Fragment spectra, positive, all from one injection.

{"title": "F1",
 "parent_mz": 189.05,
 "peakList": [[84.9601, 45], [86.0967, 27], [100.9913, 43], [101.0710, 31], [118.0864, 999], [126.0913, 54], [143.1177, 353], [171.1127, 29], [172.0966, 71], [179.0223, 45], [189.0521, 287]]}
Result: Not annotated. Observed at 0.8 min.

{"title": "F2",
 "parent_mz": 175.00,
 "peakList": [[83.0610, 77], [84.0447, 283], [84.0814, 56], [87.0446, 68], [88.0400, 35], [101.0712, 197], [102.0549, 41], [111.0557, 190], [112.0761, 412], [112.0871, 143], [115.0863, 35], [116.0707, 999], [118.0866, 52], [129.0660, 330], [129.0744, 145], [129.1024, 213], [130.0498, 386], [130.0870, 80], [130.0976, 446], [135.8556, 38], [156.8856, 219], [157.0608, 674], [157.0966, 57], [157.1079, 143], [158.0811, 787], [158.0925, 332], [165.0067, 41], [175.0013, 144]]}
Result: Unknown. Observed at 0.6 min.

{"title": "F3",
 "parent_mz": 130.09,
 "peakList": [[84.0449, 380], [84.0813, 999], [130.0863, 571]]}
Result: Unassigned. Observed at 0.6 min.

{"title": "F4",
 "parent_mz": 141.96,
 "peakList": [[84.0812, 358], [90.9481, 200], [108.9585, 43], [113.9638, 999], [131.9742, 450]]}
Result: Likely inorganic or metal-containing ion. (p = 0.80). Observed at 0.8 min.

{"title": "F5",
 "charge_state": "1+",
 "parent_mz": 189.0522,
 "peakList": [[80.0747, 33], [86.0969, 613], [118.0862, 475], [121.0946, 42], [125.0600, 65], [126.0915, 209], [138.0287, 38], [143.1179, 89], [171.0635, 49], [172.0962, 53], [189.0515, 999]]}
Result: Small ions: 125.0600 C7H9O2+. Observed at 0.9 min.

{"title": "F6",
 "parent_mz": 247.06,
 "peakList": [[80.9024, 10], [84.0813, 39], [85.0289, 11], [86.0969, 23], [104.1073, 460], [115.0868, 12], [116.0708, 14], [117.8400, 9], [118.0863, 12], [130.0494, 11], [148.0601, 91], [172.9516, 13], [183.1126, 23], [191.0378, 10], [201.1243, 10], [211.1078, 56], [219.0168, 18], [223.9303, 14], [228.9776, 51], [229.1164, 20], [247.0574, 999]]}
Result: Small ions: 86.0969 C5H12N+, 84.0813 C5H10N+. Observed at 0.6 min.

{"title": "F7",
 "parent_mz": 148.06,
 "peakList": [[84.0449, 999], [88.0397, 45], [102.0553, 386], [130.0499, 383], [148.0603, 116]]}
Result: Small ions: 130.0499 C5H8NO3+, 102.0553 C4H8NO2+, 84.0449 C4H6NO+. Possible markers: 84.0449 (glutamate or glutamine fragment). Observed at 0.6 min.

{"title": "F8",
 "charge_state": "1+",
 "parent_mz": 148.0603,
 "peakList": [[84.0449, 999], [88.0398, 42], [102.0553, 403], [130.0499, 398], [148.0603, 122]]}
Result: Small ions: 130.0499 C5H8NO3+, 102.0553 C4H8NO2+, 84.0449 C4H6NO+. Possible markers: 84.0449 (glutamate or glutamine fragment). Observed at 0.7 min.

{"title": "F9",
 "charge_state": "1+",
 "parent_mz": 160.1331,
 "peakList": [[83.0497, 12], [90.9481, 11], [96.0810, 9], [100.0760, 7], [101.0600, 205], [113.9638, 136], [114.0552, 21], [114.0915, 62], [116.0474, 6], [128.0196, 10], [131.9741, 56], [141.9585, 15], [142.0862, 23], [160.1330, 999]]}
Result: Small ions: 114.0915 C6H12NO+, 101.0600 C5H9O2+. Observed at 0.6 min.

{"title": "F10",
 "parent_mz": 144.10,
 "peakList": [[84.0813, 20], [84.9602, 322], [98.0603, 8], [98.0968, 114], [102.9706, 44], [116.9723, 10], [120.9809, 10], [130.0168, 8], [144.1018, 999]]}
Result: Unknown. Observed at 0.6 min.

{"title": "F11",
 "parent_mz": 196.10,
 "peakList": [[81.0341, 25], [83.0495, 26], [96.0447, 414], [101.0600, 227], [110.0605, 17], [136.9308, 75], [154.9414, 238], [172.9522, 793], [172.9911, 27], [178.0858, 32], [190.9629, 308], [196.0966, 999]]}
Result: No annotation. Observed at 0.7 min.

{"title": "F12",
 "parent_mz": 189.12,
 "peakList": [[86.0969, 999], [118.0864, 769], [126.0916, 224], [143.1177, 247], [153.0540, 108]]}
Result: Not annotated. Observed at 0.8 min.

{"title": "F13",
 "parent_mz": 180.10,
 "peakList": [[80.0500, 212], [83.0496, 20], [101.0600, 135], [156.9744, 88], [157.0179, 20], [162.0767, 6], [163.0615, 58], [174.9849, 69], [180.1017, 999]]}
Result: Small ions: 101.0600 C5H9O2+, 83.0496 C5H7O+. Observed at 0.6 min.

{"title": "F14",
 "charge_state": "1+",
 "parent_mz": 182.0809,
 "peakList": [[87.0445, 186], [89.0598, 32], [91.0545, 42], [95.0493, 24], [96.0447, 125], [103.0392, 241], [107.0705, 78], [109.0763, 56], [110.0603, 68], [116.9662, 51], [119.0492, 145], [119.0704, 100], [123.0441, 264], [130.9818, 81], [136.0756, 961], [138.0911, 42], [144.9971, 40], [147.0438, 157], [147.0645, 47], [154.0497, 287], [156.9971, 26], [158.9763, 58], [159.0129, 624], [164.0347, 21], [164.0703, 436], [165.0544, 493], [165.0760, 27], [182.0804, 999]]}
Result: Small ions: 154.0497 C7H8NO3+, 136.0756 C8H10NO+, 123.0441 C7H7O2+, 110.0603 C6H8NO+, 109.0763 C6H9N2+, 107.0705 C4H11O3+, 103.0392 C4H7O3+, 96.0447 C5H6NO+, 87.0445 C4H7O2+. Possible markers: 136.0756 (tyrosine immonium). Observed at 0.8 min.

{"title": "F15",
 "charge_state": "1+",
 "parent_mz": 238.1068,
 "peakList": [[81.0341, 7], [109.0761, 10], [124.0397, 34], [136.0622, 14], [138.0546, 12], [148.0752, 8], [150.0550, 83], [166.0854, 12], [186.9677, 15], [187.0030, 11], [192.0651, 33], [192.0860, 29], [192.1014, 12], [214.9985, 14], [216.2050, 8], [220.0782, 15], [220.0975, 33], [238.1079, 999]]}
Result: Small ions: 136.0622 C5H6N5+, 124.0397 C6H6NO2+, 109.0761 C6H9N2+, 81.0341 C5H5O+. Possible markers: 136.0622 (protonated adenine). Observed at 0.7 min.

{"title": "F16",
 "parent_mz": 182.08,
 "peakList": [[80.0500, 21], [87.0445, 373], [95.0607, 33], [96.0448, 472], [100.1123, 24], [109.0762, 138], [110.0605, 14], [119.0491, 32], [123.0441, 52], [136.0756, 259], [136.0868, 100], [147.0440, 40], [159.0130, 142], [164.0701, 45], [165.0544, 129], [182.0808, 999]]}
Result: Small ions: 136.0868 C7H10N3+, 136.0756 C8H10NO+, 123.0441 C7H7O2+, 109.0762 C6H9N2+, 96.0448 C5H6NO+, 87.0445 C4H7O2+. Possible markers: 136.0756 (tyrosine immonium). Observed at 0.6 min.

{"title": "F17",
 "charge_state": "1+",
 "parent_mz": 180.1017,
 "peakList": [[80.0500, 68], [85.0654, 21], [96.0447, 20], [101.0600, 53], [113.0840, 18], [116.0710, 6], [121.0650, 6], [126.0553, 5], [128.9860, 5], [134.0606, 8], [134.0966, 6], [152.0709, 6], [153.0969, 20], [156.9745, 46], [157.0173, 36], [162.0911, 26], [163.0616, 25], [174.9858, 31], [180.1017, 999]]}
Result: Small ions: 152.0709 C8H10NO2+, 134.0966 C9H12N+, 126.0553 C6H8NO2+, 121.0650 C8H9O+, 116.0710 C5H10NO2+, 101.0600 C5H9O2+, 96.0447 C5H6NO+, 85.0654 C5H9O+, 80.0500 C5H6N+. Observed at 0.8 min.

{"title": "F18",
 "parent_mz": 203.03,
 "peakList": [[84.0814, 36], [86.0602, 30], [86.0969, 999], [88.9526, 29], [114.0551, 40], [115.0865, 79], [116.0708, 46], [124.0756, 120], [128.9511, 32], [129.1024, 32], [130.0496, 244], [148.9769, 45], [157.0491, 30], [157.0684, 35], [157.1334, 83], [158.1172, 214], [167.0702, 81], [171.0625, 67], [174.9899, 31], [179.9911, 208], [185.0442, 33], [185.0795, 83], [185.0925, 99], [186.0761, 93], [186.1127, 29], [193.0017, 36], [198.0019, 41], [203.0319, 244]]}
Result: Unknown. Observed at 0.8 min.

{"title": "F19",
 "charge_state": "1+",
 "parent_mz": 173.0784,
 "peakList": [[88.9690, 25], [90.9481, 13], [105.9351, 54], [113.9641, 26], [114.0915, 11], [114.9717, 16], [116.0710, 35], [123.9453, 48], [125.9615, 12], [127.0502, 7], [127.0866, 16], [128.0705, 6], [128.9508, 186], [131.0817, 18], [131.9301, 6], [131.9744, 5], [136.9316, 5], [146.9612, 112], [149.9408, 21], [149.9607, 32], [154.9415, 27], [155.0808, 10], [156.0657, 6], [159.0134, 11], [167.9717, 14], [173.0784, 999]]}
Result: Small ions: 131.0817 C5H11N2O2+, 127.0866 C6H11N2O+, 116.0710 C5H10NO2+. Observed at 0.7 min.

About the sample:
Species: Homo sapiens
Mass spectrometer: Q Exactive
Run details: method: Q Exactive; material: feces
Data set: AMG SeedGrant
MassIVE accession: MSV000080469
